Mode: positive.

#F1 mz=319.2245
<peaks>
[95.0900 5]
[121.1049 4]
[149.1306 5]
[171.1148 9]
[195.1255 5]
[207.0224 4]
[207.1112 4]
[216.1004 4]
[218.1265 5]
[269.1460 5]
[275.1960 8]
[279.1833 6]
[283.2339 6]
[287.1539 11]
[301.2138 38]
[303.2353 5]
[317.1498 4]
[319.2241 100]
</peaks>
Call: Ion formula probably C20H31O3+. A better scan would help confirm this. Retention 317 s.

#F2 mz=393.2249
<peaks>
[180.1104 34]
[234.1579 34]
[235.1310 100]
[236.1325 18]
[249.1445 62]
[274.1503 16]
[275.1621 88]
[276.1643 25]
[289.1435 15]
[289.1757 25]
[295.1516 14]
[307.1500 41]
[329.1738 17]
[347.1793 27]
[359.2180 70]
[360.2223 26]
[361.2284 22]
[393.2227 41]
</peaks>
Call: Ion formula probably C20H34NaO6+. A better scan would help confirm this. Retention 323 s.
Annotated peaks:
249.1445 C13H22NaO3+
289.1757 C16H26NaO3+
307.1500 C15H24NaO5+ (loss of C5H10O)
347.1793 C18H28NaO5+ (loss of C2H6O)
393.2227 C20H34NaO6+ precursor

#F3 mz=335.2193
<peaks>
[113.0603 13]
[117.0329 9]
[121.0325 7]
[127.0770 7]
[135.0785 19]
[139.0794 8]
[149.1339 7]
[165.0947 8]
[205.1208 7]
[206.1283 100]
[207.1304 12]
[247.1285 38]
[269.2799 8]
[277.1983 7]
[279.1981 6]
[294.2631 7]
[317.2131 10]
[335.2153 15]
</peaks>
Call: Ion formula probably C18H32NaO4+. A better scan would help confirm this. Retention 336 s.
Annotated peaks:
113.0603 C6H9O2+
127.0770 C7H11O2+
149.1339 C11H17+
205.1208 C11H18NaO2+
247.1285 C13H20NaO3+ (loss of C5H12O)
279.1981 C17H27O3+ (loss of CH5NaO)

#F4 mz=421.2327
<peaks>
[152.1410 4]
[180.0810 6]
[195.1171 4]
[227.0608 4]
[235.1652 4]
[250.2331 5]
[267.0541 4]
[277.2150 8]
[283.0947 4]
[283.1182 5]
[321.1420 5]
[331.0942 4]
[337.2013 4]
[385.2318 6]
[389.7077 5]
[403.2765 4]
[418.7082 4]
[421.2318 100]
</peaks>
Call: Tentatively Tri(butoxyethyl)phosphate, CCCCOCCOP(=O)(OCCOCCCC)OCCOCCCC (C18H39O7P, [M+Na]+). Retention 340 s.

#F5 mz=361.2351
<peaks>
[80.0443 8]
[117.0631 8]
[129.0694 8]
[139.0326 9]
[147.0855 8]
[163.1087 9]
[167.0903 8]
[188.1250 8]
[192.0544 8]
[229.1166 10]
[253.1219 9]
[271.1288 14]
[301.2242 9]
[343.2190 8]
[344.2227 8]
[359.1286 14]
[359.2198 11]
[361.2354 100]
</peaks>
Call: Ion formula probably C22H33O4+. A better scan would help confirm this. Retention 350 s.

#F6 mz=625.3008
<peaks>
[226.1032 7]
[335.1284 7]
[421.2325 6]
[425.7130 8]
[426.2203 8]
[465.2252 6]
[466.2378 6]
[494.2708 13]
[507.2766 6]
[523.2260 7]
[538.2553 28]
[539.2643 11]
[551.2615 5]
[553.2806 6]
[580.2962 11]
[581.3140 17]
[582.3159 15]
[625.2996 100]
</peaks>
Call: C36H41N4O6+; most likely C36H40N4O6 as [M+H]+. No structure assigned. Likely class: Tetrapyrroles and derivatives. A better scan would help confirm this. Retention 362 s.
Annotated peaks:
226.1032 C6H16N3O6+
494.2708 C33H36NO3+
523.2260 C32H31N2O5+
538.2553 C34H36NO5+ (loss of C2H5N3O)
539.2643 C32H35N4O4+ (loss of C4H6O2)
551.2615 C33H35N4O4+ (loss of C3H6O2)
553.2806 C33H37N4O4+ (loss of C3H4O2)
581.3140 C35H41N4O4+ (loss of CO2)
625.2996 C36H41N4O6+ precursor

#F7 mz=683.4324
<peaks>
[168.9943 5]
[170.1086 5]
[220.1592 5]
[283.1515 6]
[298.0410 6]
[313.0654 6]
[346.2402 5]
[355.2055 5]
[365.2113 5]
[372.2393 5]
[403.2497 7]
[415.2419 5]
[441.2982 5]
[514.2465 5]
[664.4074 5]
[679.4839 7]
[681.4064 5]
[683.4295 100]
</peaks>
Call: Ion formula probably C35H64NaO11+. This ion alone may not settle the call. Retention 369 s.

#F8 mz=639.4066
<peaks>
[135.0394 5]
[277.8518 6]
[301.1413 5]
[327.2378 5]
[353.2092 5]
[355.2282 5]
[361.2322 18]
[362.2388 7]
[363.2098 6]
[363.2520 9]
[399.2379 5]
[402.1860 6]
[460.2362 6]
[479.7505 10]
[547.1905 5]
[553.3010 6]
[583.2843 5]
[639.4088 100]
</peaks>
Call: [M+Na]+ of C33H60O10; a weak lead is Nonoxynol-9, CCCCCCCCCc1ccc(OCCOCCOCCOCCOCCOCCOCCOCCOCCO)cc1 or something close to it. This ion alone may not settle the call. Retention 371 s.
Annotated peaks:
355.2282 C16H35O8+
361.2322 C20H34NaO4+
363.2098 C19H32NaO5+
553.3010 C27H46NaO10+ (loss of C6H14)
639.4088 C33H60NaO10+ precursor

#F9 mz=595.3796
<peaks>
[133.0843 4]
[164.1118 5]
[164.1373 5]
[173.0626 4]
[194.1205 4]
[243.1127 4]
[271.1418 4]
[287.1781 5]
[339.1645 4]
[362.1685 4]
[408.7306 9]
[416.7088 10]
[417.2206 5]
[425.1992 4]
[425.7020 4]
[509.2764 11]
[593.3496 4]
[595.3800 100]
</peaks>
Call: Ion formula probably C31H56NaO9+. This ion alone may not settle the call. Retention 372 s.

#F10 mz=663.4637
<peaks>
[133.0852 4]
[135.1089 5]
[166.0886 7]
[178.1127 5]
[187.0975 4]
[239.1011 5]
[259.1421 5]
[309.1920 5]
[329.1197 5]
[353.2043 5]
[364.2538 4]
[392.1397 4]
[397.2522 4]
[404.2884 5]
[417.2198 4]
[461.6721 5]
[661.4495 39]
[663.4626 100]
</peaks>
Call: Ion formula probably C40H64NaO6+. A better scan would help confirm this. Retention 373 s.

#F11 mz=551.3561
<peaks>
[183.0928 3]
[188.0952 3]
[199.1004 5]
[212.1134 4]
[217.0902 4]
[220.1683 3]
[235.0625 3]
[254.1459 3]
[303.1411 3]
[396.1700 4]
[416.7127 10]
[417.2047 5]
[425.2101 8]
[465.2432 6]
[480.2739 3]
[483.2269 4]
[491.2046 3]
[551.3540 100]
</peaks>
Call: Ion formula probably C29H52NaO8+. This ion alone may not settle the call. Retention 376 s.

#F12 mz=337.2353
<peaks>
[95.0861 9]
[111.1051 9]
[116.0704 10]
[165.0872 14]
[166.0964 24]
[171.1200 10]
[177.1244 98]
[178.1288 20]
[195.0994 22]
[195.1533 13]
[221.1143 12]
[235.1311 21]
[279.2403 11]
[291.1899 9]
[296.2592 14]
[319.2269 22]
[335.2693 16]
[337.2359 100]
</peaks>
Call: Ion formula probably C20H33O4+. A better scan would help confirm this. Some main peaks are unassigned, so the spectrum may be mixed. Retention 377 s.

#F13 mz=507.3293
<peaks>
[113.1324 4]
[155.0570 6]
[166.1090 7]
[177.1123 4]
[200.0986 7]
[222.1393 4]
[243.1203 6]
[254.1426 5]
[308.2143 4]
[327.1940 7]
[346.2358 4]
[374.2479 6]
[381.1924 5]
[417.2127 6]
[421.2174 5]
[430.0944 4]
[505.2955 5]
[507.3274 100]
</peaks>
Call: Ion formula probably C29H47O7+. A better scan would help confirm this. Retention 378 s.

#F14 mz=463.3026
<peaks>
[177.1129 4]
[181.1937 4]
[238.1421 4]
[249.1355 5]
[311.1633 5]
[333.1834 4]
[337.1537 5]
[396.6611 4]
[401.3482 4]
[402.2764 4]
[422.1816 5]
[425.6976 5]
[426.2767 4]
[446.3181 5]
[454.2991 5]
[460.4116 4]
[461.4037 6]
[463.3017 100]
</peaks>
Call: Ion formula probably C25H44NaO6+. This ion alone may not settle the call. Retention 380 s.

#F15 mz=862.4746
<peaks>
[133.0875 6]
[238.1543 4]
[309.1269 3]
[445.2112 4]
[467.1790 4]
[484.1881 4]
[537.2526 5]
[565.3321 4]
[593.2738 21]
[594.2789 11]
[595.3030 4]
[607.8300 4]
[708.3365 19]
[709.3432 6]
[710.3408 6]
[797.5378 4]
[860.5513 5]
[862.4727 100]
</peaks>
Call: [M+Na]+ of C45H69N5O8S; probably Apratoxin A, CCC(C)C1C(=O)N2CCCC2C(=O)OC(C(C)(C)C)CC(C)CC(O)C(C)C2=NC(C=C(C)C(=O)NC(Cc3ccc(OC)cc3)C(=O)N(C)C(C)C(=O)N1C)CS2 or a near isomer. Retention 383 s.
Structure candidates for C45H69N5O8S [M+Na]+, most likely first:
Apratoxin A, CCC(C)C1C(=O)N2CCCC2C(=O)OC(C(C)(C)C)CC(C)CC(O)C(C)C2=NC(C=C(C)C(=O)NC(Cc3ccc(OC)cc3)C(=O)N(C)C(C)C(=O)N1C)CS2 0.71
something else 0.29

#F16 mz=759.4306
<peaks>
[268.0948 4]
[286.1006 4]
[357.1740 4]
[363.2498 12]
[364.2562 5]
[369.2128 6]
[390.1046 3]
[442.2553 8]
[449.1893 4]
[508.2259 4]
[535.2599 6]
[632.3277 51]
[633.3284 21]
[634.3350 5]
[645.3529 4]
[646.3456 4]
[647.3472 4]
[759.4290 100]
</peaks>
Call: Ion formula probably C41H60N4NaO8+. Retention 386 s.
Structure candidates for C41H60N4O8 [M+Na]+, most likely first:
hantupeptin A, C#CCCCC1OC(=O)C(C(C)C)N(C)C(=O)C2CCCN2C(=O)C(Cc2ccccc2)OC(=O)C(C(C)CC)N(C)C(=O)C(C(C)C)NC(=O)C1C 0.15
C#CCCCCC1OC(=O)C(C(C)C)N(C)C(=O)C2CCCN2C(=O)C(Cc2ccccc2)OC(=O)C(C(C)C)N(C)C(=O)C(C(C)C)NC(=O)C1C (in silico) 0.03
something else 0.82
Annotated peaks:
508.2259 C27H35NNaO7+
535.2599 C29H35N4O6+
759.4290 C41H60N4NaO8+ precursor

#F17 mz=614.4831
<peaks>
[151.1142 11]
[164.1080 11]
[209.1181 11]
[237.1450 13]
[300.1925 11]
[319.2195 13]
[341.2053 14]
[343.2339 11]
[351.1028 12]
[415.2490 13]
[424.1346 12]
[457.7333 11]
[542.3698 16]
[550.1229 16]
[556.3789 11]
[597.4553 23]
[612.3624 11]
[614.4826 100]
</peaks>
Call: Ion formula C31H68NO10+; adduct and structure open. A better scan would help confirm this. Retention 386 s.

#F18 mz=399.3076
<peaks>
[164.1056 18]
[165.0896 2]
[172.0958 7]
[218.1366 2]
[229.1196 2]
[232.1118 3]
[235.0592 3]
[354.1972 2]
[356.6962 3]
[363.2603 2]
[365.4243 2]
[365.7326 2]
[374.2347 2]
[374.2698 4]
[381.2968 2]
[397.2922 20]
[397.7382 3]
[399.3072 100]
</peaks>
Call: Ion formula probably C21H44NaO5+. This ion alone may not settle the call. Retention 387 s.

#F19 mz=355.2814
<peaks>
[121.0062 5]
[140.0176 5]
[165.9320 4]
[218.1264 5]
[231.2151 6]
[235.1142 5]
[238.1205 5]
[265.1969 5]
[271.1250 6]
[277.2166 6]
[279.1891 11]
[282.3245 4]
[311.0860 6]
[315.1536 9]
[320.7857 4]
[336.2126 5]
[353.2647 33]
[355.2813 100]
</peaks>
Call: Ion formula probably C21H39O4+. A better scan would help confirm this. Retention 387 s.

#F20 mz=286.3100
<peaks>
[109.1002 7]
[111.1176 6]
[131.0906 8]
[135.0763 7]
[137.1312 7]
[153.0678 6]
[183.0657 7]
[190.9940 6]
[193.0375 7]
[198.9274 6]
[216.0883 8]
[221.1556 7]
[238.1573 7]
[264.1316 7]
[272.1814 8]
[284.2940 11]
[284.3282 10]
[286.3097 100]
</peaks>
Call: Ion formula probably C18H40NO+. A better scan would help confirm this. Retention 389 s.

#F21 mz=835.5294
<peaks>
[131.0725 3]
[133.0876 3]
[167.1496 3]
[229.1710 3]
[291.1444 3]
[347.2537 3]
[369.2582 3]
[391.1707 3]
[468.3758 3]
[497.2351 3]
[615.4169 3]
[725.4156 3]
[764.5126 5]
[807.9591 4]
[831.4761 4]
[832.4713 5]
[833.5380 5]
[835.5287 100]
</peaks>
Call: Ion formula probably C48H76NaO10+. A better scan would help confirm this. Retention 391 s.
Annotated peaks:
347.2537 C20H36NaO3+
725.4156 C40H62NaO10+
835.5287 C48H76NaO10+ precursor

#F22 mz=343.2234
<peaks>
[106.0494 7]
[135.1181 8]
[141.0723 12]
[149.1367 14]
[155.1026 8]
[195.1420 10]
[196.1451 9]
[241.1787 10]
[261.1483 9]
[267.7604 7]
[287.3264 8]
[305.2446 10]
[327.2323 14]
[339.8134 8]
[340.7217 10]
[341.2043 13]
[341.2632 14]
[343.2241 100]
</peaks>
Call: Ion formula probably C20H32NaO3+. This ion alone may not settle the call. Retention 393 s.

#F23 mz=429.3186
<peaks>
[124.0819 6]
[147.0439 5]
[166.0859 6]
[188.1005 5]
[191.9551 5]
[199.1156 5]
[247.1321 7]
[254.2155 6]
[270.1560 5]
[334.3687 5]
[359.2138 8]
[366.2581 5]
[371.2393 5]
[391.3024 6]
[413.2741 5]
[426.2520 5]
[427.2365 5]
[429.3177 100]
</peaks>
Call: Ion formula probably C22H46NaO6+. This ion alone may not settle the call. Retention 401 s.

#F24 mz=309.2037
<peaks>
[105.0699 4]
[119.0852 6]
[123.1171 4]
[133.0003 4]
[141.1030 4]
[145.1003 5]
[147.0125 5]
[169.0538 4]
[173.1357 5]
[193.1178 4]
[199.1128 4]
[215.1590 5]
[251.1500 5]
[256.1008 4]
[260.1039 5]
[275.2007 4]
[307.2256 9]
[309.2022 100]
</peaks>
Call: Ion formula C16H30NaO4+; adduct and structure open. A better scan would help confirm this. Retention 410 s.

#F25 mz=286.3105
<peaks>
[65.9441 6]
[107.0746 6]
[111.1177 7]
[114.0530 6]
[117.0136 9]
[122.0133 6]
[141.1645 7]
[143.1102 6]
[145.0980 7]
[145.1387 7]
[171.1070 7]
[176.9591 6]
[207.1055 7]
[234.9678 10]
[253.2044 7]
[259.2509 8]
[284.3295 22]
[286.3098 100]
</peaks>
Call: Ion formula C18H40NO+; adduct and structure open. A better scan would help confirm this. Retention 420 s.

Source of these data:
Source: Cyanobacteria
Acquired on: maXis
Preparation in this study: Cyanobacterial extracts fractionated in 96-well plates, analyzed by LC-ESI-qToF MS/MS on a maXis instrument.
Method: LC-ESI-qToF MS/MS, maXis
Project: Cyanobacteria
MassIVE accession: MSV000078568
